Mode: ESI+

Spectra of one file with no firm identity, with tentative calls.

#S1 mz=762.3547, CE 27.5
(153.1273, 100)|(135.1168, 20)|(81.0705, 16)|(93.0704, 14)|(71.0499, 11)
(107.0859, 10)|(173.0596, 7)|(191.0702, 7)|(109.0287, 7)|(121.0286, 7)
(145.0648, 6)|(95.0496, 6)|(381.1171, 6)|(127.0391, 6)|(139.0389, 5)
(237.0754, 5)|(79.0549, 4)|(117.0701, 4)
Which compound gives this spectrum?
Ion formula probably C35H56NO17+. Estimated probability 0.84.
Peak assignments: 237.0754 C12H13O5+; 191.0702 C11H11O3+; 173.0596 C11H9O2+; 153.1273 C10H17O+; 145.0648 C10H9O+; 139.0389 C7H7O3+; 135.1168 C10H15+; 127.0391 C6H7O3+; 121.0286 C7H5O2+; 117.0701 C9H9+; 109.0287 C6H5O2+; 107.0859 C8H11+; 95.0496 C6H7O+; 93.0704 C7H9+; 81.0705 C6H9+; 79.0549 C6H7+; 71.0499 C4H7O+

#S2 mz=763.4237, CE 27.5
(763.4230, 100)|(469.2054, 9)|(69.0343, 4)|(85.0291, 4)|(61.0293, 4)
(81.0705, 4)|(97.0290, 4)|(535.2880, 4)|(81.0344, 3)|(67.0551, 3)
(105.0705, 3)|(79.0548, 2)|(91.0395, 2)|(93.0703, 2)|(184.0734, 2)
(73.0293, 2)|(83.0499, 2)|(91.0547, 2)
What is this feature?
Ion formula probably C39H64NaO13+. Estimated probability 0.56.
Peak assignments: 763.4230 C39H64NaO13+ precursor; 535.2880 C27H44NaO9+; 469.2054 C21H34NaO10+; 184.0734 C9H12O4+•; 105.0705 C8H9+; 97.0290 C5H5O2+; 93.0703 C7H9+; 91.0547 C7H7+; 91.0395 C3H7O3+; 85.0291 C4H5O2+; 83.0499 C5H7O+; 81.0705 C6H9+; 81.0344 C5H5O+; 79.0548 C6H7+; 73.0293 C3H5O2+; 69.0343 C4H5O+; 67.0551 C5H7+; 61.0293 C2H5O2+

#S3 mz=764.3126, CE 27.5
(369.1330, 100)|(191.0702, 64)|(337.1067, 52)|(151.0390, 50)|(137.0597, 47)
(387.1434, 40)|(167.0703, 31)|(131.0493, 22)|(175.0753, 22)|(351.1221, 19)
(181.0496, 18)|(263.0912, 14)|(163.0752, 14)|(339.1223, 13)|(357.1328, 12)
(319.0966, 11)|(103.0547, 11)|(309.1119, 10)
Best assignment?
Fragments with one fitting formula: 151.0390 C8H7O3+, 103.0547 C8H7+. No formula scored well. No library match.

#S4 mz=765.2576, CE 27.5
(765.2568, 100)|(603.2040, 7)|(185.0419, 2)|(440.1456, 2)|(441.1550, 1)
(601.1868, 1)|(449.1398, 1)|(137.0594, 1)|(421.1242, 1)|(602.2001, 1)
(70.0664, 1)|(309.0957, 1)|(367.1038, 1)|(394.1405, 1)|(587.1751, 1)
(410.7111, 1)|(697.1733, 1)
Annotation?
Likely Eleutheroside E, COc1cc(C2OCC3C(c4cc(OC)c(OC5OC(CO)C(O)C(O)C5O)c(OC)c4)OCC23)cc(OC)c1OC1OC(CO)C(O)C(O)C1O or a close isomer (C34H46O18, [M+Na]+).

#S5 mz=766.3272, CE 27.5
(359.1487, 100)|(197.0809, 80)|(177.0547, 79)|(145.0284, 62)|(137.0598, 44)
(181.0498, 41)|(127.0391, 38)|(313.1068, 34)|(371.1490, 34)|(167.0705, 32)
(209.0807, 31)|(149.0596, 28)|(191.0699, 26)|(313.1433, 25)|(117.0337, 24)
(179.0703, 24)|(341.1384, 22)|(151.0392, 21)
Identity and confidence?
Fragments with one fitting formula: 167.0705 C9H11O3+, 127.0391 C6H7O3+. No formula scored well. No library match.

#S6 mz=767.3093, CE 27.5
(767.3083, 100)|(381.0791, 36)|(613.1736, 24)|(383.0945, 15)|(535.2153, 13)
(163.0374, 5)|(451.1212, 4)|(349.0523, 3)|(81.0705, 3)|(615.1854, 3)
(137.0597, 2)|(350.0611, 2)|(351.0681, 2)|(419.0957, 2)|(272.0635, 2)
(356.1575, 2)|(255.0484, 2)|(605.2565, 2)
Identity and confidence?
Fragments with one fitting formula: 81.0705 C6H9+. No formula scored well. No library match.

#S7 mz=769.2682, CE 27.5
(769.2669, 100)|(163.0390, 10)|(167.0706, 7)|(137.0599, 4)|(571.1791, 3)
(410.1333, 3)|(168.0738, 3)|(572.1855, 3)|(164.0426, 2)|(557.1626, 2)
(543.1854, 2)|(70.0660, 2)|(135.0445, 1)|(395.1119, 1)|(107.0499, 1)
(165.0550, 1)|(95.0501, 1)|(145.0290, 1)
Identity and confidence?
Fragments with one fitting formula: 167.0706 C9H11O3+, 137.0599 C8H9O2+. No formula scored well. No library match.

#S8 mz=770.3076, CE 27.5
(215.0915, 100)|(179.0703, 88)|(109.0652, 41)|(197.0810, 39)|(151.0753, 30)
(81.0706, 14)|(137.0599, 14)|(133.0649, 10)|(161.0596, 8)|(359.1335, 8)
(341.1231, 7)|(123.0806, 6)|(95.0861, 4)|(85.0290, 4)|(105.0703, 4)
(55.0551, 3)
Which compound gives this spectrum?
Fragments with one fitting formula: 137.0599 C8H9O2+, 123.0806 C8H11O+, 109.0652 C7H9O+. No formula scored well. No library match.

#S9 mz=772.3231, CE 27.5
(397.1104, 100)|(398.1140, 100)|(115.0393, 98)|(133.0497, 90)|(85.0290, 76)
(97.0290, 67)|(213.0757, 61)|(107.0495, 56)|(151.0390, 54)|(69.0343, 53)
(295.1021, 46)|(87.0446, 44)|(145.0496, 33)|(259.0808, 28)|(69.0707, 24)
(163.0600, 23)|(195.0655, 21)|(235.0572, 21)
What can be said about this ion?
Ion formula probably C32H54NO20+. Estimated probability 0.60.
Peak assignments: 398.1140 C10H24NO15+; 397.1104 C28H15NO2+•; 295.1021 C11H19O9+; 259.0808 C11H15O7+; 213.0757 C10H13O5+; 195.0655 C10H11O4+; 163.0600 C6H11O5+; 151.0390 C8H7O3+; 145.0496 C6H9O4+; 133.0497 C5H9O4+; 115.0393 C5H7O3+; 107.0495 C7H7O+; 97.0290 C5H5O2+; 87.0446 C4H7O2+; 85.0290 C4H5O2+; 69.0707 C5H9+; 69.0343 C4H5O+

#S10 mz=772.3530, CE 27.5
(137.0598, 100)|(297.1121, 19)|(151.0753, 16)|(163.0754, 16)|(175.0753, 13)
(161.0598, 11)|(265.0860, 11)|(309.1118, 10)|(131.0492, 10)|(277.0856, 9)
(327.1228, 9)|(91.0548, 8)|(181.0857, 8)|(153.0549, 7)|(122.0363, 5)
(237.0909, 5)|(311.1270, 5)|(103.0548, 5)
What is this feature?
Tentatively COc1cc(C(O)C(CO)Oc2ccc(CC(CO)C(CO)Cc3ccc(OC(CO)C(O)c4ccc(O)c(OC)c4)c(OC)c3)cc2OC)ccc1O or a related isomer (C40H50O14, [M+NH4]+). Estimated probability 0.50.
Candidates for C40H50O14 [M+NH4]+, with the chance of each: COc1cc(C(O)C(CO)Oc2ccc(CC(CO)C(CO)Cc3ccc(OC(CO)C(O)c4ccc(O)c(OC)c4)c(OC)c3)cc2OC)ccc1O, p=0.13; something else, p=0.87
Peak assignments: 327.1228 C19H19O5+; 309.1118 C19H17O4+; 297.1121 C18H17O4+; 277.0856 C18H13O3+; 265.0860 C17H13O3+; 237.0909 C16H13O2+; 181.0857 C10H13O3+; 175.0753 C11H11O2+; 163.0754 C10H11O2+; 161.0598 C10H9O2+; 153.0549 C8H9O3+; 151.0753 C9H11O2+; 137.0598 C8H9O2+; 131.0492 C9H7O+; 103.0548 C8H7+; 91.0548 C7H7+

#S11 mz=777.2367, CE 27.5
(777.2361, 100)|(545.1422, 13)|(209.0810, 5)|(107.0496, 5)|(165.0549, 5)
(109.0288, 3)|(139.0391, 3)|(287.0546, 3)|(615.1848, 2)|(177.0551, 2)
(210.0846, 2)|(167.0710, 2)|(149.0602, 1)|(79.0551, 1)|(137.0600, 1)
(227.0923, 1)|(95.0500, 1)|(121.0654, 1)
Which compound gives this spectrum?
Losses from the precursor: C6H10O5 to 615.1848. Fragments with one fitting formula: 167.0710 C9H11O3+, 139.0391 C7H7O3+, 137.0600 C8H9O2+, 121.0654 C8H9O+, 109.0288 C6H5O2+, 107.0496 C7H7O+. No formula scored well. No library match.

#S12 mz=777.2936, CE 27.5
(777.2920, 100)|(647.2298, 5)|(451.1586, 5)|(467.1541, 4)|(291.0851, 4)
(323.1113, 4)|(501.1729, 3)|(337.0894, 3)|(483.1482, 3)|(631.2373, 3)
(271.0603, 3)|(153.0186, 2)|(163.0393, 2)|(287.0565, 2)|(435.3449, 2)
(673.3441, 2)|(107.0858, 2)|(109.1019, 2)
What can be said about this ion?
Ion formula probably C36H50NaO17+. Estimated probability 0.60.
Peak assignments: 777.2920 C36H50NaO17+ precursor; 631.2373 C30H40NaO13+; 501.1729 C24H30NaO10+; 483.1482 C20H28NaO12+; 467.1541 C20H28NaO11+; 451.1586 C20H28NaO10+; 337.0894 C14H18NaO8+; 323.1113 C14H20NaO7+; 291.0851 C13H16NaO6+; 287.0565 C15H11O6+; 271.0603 C15H11O5+; 163.0393 C9H7O3+; 153.0186 C7H5O4+; 109.1019 C8H13+; 107.0858 C8H11+

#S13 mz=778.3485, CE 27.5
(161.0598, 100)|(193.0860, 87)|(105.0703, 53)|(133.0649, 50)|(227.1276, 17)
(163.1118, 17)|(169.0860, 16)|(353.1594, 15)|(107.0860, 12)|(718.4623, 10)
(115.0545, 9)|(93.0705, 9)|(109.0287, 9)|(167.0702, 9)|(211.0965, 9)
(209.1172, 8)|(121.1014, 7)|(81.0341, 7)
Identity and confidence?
Ion formula probably C35H56NO18+. Estimated probability 0.60.
Peak assignments: 353.1594 C18H25O7+; 227.1276 C12H19O4+; 211.0965 C11H15O4+; 209.1172 C12H17O3+; 193.0860 C11H13O3+; 169.0860 C9H13O3+; 167.0702 C9H11O3+; 163.1118 C11H15O+; 161.0598 C10H9O2+; 133.0649 C9H9O+; 121.1014 C9H13+; 115.0545 C9H7+; 109.0287 C6H5O2+; 107.0860 C8H11+; 105.0703 C8H9+; 93.0705 C7H9+; 81.0341 C5H5O+

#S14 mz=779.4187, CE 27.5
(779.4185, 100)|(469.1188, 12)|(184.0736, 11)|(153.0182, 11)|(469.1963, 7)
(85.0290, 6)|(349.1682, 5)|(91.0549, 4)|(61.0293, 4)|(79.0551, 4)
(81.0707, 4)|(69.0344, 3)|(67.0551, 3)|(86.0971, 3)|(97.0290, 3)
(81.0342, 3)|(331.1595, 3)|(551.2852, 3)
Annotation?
Fragments with one fitting formula: 153.0182 C7H5O4+, 97.0290 C5H5O2+, 85.0290 C4H5O2+. No formula scored well. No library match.

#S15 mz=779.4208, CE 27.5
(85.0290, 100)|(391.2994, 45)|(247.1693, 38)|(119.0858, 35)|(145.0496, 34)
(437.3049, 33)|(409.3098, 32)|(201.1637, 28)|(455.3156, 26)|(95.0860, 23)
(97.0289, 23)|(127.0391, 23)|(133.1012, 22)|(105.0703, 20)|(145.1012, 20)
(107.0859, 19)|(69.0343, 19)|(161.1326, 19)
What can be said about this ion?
Ion C41H63O14+, likely [M+H]+ of C41H62O14; structure open. Estimated probability 0.75.
Peak assignments: 455.3156 C29H43O4+; 437.3049 C29H41O3+; 409.3098 C28H41O2+; 391.2994 C28H39O+; 247.1693 C16H23O2+; 201.1637 C15H21+; 161.1326 C12H17+; 145.1012 C11H13+; 145.0496 C6H9O4+; 133.1012 C10H13+; 127.0391 C6H7O3+; 119.0858 C9H11+; 107.0859 C8H11+; 105.0703 C8H9+; 97.0289 C5H5O2+; 95.0860 C7H11+; 85.0290 C4H5O2+; 69.0343 C4H5O+

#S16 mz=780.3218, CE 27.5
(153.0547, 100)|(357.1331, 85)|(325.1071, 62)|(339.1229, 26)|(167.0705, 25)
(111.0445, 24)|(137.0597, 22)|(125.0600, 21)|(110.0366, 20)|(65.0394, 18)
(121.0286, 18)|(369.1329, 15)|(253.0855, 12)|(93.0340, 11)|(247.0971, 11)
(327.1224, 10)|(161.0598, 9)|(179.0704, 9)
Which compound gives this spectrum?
Fragments with one fitting formula: 153.0547 C8H9O3+, 125.0600 C7H9O2+, 111.0445 C6H7O2+, 93.0340 C6H5O+. No formula scored well. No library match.

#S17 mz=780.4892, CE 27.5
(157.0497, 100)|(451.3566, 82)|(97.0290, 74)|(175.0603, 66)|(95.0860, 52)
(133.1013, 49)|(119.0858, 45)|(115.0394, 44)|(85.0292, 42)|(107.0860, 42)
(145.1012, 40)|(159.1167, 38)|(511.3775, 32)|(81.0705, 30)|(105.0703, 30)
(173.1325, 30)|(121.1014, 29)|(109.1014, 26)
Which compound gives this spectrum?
Ion formula probably C42H70NO12+. Estimated probability 0.82.
Peak assignments: 451.3566 C31H47O2+; 175.0603 C7H11O5+; 173.1325 C13H17+; 159.1167 C12H15+; 157.0497 C7H9O4+; 145.1012 C11H13+; 133.1013 C10H13+; 121.1014 C9H13+; 119.0858 C9H11+; 115.0394 C5H7O3+; 109.1014 C8H13+; 107.0860 C8H11+; 105.0703 C8H9+; 97.0290 C5H5O2+; 95.0860 C7H11+; 85.0292 C4H5O2+; 81.0705 C6H9+

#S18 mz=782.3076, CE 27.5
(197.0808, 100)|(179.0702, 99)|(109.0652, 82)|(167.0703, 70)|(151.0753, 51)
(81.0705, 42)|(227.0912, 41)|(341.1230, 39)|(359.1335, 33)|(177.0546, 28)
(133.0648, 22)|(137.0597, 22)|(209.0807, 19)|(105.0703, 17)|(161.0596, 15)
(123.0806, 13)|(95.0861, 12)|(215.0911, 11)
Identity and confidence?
Ion formula probably C33H52NO20+. Class: Prenol lipids. Estimated probability 0.82.
Peak assignments: 359.1335 C16H23O9+; 341.1230 C16H21O8+; 227.0912 C11H15O5+; 215.0911 C10H15O5+; 209.0807 C11H13O4+; 197.0808 C10H13O4+; 179.0702 C10H11O3+; 177.0546 C10H9O3+; 167.0703 C9H11O3+; 161.0596 C10H9O2+; 151.0753 C9H11O2+; 137.0597 C8H9O2+; 133.0648 C9H9O+; 123.0806 C8H11O+; 109.0652 C7H9O+; 105.0703 C8H9+; 95.0861 C7H11+; 81.0705 C6H9+

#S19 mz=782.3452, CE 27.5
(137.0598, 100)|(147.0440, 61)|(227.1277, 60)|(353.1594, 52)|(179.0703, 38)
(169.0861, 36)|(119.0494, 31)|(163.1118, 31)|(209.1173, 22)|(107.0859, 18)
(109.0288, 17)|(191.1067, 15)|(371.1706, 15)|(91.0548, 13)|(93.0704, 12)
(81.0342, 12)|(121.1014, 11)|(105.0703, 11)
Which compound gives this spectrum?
Fragments with one fitting formula: 163.1118 C11H15O+, 121.1014 C9H13+, 109.0288 C6H5O2+, 107.0859 C8H11+, 105.0703 C8H9+, 93.0704 C7H9+, 91.0548 C7H7+. No formula scored well. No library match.

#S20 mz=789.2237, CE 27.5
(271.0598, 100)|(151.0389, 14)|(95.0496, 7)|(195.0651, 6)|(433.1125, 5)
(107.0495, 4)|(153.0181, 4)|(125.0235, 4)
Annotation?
Ion C37H41O19+, likely [M+H]+ of C37H40O19; structure open. Estimated probability 0.75.
Peak assignments: 433.1125 C21H21O10+; 271.0598 C15H11O5+; 195.0651 C10H11O4+; 153.0181 C7H5O4+; 151.0389 C8H7O3+; 107.0495 C7H7O+; 95.0496 C6H7O+

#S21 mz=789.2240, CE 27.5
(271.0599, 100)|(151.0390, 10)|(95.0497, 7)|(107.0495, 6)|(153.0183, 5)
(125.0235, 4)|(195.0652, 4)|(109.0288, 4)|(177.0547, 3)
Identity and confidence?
Ion formula probably C37H41O19+. Estimated probability 0.81.
Peak assignments: 271.0599 C15H11O5+; 195.0652 C10H11O4+; 153.0183 C7H5O4+; 151.0390 C8H7O3+; 125.0235 C6H5O3+; 107.0495 C7H7O+; 95.0497 C6H7O+

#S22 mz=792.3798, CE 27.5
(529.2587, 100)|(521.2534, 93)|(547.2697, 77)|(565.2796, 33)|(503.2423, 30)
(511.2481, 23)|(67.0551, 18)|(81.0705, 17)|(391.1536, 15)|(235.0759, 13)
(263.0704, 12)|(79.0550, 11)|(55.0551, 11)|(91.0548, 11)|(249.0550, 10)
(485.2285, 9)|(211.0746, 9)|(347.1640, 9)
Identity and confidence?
Fragments with one fitting formula: 91.0548 C7H7+. No formula scored well. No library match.

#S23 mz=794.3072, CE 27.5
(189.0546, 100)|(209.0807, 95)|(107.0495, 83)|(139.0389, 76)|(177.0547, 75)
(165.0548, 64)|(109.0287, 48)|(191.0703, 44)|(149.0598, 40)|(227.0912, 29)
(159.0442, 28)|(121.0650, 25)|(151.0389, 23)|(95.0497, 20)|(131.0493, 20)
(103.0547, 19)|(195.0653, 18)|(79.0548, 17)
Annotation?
Ion formula probably C34H52NO20+. Estimated probability 0.81.
Peak assignments: 227.0912 C11H15O5+; 209.0807 C11H13O4+; 195.0653 C10H11O4+; 191.0703 C11H11O3+; 189.0546 C11H9O3+; 177.0547 C10H9O3+; 165.0548 C9H9O3+; 159.0442 C10H7O2+; 151.0389 C8H7O3+; 149.0598 C9H9O2+; 139.0389 C7H7O3+; 131.0493 C9H7O+; 121.0650 C8H9O+; 109.0287 C6H5O2+; 107.0495 C7H7O+; 103.0547 C8H7+; 95.0497 C6H7O+; 79.0548 C6H7+

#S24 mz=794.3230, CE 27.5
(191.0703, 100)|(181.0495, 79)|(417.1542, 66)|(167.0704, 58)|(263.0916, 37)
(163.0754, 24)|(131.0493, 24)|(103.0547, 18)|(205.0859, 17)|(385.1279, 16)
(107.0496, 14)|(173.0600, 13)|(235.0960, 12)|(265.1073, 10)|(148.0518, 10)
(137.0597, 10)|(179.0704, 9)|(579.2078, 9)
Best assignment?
Tentatively COc1cc(C(O)C(CO)Oc2c(OC)cc(C3OC(c4cc(OC)c(O)c(OC)c4)C4COCC34)cc2OC)ccc1OC1OC(CO)C(O)C(O)C1O or a related isomer (C38H48O17, [M+NH4]+). Class: Lignan glycosides. Estimated probability 0.51.
Peak assignments: 579.2078 C28H35O13+; 417.1542 C22H25O8+; 385.1279 C21H21O7+; 265.1073 C14H17O5+; 263.0916 C14H15O5+; 235.0960 C13H15O4+; 205.0859 C12H13O3+; 191.0703 C11H11O3+; 181.0495 C9H9O4+; 179.0704 C10H11O3+; 173.0600 C11H9O2+; 167.0704 C9H11O3+; 163.0754 C10H11O2+; 148.0518 C9H8O2+•; 137.0597 C8H9O2+; 131.0493 C9H7O+; 107.0496 C7H7O+; 103.0547 C8H7+

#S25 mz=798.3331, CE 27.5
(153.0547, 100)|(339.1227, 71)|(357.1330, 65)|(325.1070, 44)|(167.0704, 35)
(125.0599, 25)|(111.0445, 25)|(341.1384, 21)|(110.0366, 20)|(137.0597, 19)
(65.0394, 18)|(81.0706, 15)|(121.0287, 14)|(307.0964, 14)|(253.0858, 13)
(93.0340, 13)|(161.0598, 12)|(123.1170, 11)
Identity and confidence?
Fragments with one fitting formula: 153.0547 C8H9O3+, 125.0599 C7H9O2+, 123.1170 C9H15+, 111.0445 C6H7O2+, 93.0340 C6H5O+. No formula scored well. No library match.
